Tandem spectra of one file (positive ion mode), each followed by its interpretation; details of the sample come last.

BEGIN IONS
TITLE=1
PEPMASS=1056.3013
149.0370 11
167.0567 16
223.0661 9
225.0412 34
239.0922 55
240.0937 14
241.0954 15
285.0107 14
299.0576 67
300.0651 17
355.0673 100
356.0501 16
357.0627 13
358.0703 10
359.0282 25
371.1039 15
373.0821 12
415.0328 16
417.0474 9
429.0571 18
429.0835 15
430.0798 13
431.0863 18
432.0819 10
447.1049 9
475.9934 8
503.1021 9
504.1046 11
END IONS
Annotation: Reads as siloxane background ion. A better scan would help confirm this. Elutes at 11.6 min.

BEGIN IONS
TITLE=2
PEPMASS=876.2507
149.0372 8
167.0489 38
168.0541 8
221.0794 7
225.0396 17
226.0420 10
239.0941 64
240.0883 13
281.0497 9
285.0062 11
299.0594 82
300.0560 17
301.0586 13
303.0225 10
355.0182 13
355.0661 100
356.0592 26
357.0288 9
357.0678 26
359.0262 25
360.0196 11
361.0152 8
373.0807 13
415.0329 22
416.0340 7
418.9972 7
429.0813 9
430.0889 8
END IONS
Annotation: Reads as siloxane background ion. Elutes at 11.9 min.

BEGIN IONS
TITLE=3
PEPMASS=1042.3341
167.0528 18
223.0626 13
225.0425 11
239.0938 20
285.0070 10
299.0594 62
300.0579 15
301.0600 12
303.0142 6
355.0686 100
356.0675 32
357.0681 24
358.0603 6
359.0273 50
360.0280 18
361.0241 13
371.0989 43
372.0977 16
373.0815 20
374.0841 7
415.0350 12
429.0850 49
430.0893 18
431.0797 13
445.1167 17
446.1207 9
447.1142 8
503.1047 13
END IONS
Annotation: Reads as siloxane background ion. Elutes at 12.0 min.

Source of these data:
Source given for the study: animalia
MS platform: maXis
Preparation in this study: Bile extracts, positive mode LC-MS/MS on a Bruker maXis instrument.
Material: bile
Method: positive mode LC-MS/MS, maXis
Title: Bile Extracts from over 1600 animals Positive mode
